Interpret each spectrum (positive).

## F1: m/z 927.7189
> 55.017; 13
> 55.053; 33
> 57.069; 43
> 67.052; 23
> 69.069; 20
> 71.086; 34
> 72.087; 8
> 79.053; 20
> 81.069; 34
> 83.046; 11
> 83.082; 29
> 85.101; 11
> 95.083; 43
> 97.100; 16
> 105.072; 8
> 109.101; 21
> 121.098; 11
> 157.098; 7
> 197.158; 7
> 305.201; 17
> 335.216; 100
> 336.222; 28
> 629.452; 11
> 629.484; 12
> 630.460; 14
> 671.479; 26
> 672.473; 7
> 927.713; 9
Best ion formula, uncertain: C55H100NaO9+. Elutes at 209 s.
Fragment ions: m/z 55.053 C4H7+ | m/z 57.069 C4H9+ | m/z 69.069 C5H9+ | m/z 71.086 C5H11+ | m/z 79.053 C6H7+ | m/z 81.069 C6H9+ | m/z 83.046 C3H8NaO+ | m/z 85.101 C6H13+ | m/z 97.100 C7H13+ | m/z 109.101 C8H13+ | m/z 335.216 C18H32NaO4+ | m/z 629.452 C33H66NaO9+ | m/z 671.479 C39H68NaO7+ | m/z 927.713 C55H100NaO9+ precursor

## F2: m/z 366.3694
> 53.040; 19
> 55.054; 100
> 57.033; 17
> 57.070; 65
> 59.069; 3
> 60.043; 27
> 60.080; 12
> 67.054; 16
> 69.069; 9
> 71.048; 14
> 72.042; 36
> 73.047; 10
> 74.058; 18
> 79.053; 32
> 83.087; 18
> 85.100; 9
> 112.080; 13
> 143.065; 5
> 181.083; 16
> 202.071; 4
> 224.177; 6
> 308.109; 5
Fragments with one fitting formula: 85.100 C6H13+, 83.087 C6H11+, 74.058 C3H8NO+, 69.069 C5H9+, 67.054 C5H7+, 60.080 C3H10N+, 60.043 C2H6NO+, 57.070 C4H9+, 57.033 C3H5O+, 55.054 C4H7+, 53.040 C4H5+. Elutes at 203 s.

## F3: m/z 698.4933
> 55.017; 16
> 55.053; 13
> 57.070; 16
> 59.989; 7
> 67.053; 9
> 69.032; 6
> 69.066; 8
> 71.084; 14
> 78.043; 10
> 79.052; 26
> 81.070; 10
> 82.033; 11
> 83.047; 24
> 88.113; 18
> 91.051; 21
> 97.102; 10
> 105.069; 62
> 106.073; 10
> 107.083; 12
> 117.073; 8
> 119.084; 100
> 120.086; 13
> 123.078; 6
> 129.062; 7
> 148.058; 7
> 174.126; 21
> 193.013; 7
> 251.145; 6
Fragments with one fitting formula: 97.102 C7H13+, 88.113 C5H14N+, 71.084 C5H11+, 57.070 C4H9+, 55.053 C4H7+, 55.017 C3H3O+. Elutes at 198 s.

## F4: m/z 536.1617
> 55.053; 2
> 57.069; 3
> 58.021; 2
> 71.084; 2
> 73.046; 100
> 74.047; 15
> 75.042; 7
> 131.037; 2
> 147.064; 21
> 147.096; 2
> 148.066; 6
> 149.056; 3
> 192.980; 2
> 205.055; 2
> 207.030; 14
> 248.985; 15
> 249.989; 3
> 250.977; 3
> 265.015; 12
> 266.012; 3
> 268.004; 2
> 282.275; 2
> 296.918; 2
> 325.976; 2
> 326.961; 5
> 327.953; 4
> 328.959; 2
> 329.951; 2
Likely siloxane background ion. Confidence 0.95. Elutes at 212 s.

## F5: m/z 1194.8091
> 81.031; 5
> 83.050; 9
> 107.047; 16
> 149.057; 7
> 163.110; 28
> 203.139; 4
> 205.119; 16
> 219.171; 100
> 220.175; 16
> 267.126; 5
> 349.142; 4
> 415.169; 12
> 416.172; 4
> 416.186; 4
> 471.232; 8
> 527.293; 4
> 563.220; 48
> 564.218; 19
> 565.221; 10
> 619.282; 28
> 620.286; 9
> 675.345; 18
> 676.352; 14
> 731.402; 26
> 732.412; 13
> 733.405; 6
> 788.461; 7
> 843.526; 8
The ion is C73H112NO12+. Another ion of the same compound would help confirm this. Much of the strong signal is not assigned to this ion. Elutes at 206 s.

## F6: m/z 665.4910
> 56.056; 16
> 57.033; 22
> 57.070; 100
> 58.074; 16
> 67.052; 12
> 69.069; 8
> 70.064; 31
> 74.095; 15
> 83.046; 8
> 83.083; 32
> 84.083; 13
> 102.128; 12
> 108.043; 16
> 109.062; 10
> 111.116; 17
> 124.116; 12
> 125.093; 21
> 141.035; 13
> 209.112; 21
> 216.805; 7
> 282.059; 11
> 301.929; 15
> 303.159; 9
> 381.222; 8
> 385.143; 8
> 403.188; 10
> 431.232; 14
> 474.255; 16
Fragments with one fitting formula: 111.116 C8H15+, 102.128 C6H16N+, 74.095 C4H12N+, 70.064 C4H8N+, 69.069 C5H9+, 57.070 C4H9+, 57.033 C3H5O+. Commonly read as 70.064 (proline immonium), though other structures fit. Elutes at 204 s.

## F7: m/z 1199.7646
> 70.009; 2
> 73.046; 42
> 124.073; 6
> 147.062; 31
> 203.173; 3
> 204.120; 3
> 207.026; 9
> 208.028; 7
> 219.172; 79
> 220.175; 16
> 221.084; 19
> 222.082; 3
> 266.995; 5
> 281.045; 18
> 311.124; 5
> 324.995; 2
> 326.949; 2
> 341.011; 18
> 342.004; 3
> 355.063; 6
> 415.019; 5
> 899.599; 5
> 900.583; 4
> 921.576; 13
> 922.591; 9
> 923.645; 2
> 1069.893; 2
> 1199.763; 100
Tentatively Antioxidant 1010, CC(C)(C)c1cc(CCC(=O)OCC(COC(=O)CCc2cc(C(C)(C)C)c(O)c(C(C)(C)C)c2)(COC(=O)CCc2cc(C(C)(C)C)c(O)c(C(C)(C)C)c2)COC(=O)CCc2cc(C(C)(C)C)c(O)c(C(C)(C)C)c2)cc(C(C)(C)C)c1O (C73H108O12, [M+Na]+). Likely class: Carboxylic acids and derivatives. Confidence 0.59. Elutes at 206 s.
Candidates for C73H108O12 [M+Na]+, with the chance of each: Antioxidant 1010, CC(C)(C)c1cc(CCC(=O)OCC(COC(=O)CCc2cc(C(C)(C)C)c(O)c(C(C)(C)C)c2)(COC(=O)CCc2cc(C(C)(C)C)c(O)c(C(C)(C)C)c2)COC(=O)CCc2cc(C(C)(C)C)c(O)c(C(C)(C)C)c2)cc(C(C)(C)C)c1O 0.59 | something else 0.41
Fragment ions: m/z 207.026 C8H8NaO5+ | m/z 266.995 C5H8NaO11+ | m/z 1199.763 C73H108NaO12+ precursor

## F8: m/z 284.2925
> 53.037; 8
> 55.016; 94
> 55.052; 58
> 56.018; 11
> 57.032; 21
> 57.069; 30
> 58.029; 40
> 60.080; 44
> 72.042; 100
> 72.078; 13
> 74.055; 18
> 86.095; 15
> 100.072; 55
Likely formula C18H37NO ([M+H]+, ion C18H38NO+). Confidence 0.83. Elutes at 194 s.
Fragment ions: m/z 55.016 C3H3O+ | m/z 55.052 C4H7+ | m/z 57.032 C3H5O+ | m/z 57.069 C4H9+ | m/z 58.029 C2H4NO+ | m/z 60.080 C3H10N+ | m/z 86.095 C5H12N+

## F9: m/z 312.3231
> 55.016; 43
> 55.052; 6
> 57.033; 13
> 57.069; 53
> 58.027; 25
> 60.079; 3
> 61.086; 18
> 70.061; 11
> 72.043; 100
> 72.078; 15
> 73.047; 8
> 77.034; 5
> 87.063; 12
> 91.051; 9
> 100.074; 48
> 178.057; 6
Likely formula C20H41NO ([M+H]+, ion C20H42NO+). Confidence 0.85. Elutes at 208 s.
Fragment ions: m/z 55.016 C3H3O+ | m/z 57.033 C3H5O+ | m/z 57.069 C4H9+ | m/z 72.043 C3H6NO+ | m/z 100.074 C5H10NO+

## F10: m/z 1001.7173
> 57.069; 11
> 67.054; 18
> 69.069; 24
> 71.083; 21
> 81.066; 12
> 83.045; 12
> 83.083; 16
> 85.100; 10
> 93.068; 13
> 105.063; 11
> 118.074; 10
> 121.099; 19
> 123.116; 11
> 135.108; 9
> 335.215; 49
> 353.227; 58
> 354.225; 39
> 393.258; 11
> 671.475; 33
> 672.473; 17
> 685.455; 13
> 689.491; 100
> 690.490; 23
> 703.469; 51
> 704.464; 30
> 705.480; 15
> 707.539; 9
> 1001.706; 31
Best ion formula, uncertain: C57H102NaO12+. Elutes at 203 s.
Fragment ions: m/z 57.069 C4H9+ | m/z 67.054 C5H7+ | m/z 69.069 C5H9+ | m/z 83.045 C3H8NaO+ | m/z 85.100 C6H13+ | m/z 123.116 C9H15+ | m/z 335.215 C18H32NaO4+ | m/z 671.475 C37H67O10+ | m/z 685.455 C37H65O11+

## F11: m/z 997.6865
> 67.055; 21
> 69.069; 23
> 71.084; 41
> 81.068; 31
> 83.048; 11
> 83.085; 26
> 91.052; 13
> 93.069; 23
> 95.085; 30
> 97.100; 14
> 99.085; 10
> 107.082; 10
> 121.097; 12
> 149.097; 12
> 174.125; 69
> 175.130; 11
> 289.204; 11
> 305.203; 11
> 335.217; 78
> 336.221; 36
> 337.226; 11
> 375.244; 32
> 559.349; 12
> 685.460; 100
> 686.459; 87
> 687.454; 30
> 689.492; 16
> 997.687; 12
Best ion formula, uncertain: C57H98NaO12+. Elutes at 201 s.
Fragment ions: m/z 67.055 C5H7+ | m/z 69.069 C5H9+ | m/z 71.084 C5H11+ | m/z 83.085 C6H11+ | m/z 95.085 C7H11+ | m/z 97.100 C7H13+ | m/z 149.097 C10H13O+ | m/z 335.217 C18H32NaO4+ | m/z 997.687 C57H98NaO12+ precursor

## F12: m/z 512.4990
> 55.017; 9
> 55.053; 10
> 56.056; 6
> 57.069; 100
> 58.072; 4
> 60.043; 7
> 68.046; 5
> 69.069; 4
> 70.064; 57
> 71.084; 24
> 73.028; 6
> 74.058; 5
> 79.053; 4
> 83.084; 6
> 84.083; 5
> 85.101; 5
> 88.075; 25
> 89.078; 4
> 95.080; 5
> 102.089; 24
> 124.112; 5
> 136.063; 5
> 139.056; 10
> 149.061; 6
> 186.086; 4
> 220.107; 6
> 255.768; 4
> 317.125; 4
Ranked ion formulas (unconfirmed): C32H66NO3+ 0.53. Under C32H66NO3+: fragment formulas: 124.112 C8H14N+, 102.089 C5H12NO+, 88.075 C4H10NO+, 85.101 C6H13+, 83.084 C6H11+, 79.053 C6H7+, 74.058 C3H8NO+, 73.028 C3H5O2+, 70.064 C4H8N+, 69.069 C5H9+, 60.043 C2H6NO+, 57.069 C4H9+, 55.053 C4H7+, 55.017 C3H3O+. Elutes at 206 s.

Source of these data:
Organism or sample type: Antarctic bacteria
Mass spectrometer: Agilent QTOF
Medium: CGA
Dataset: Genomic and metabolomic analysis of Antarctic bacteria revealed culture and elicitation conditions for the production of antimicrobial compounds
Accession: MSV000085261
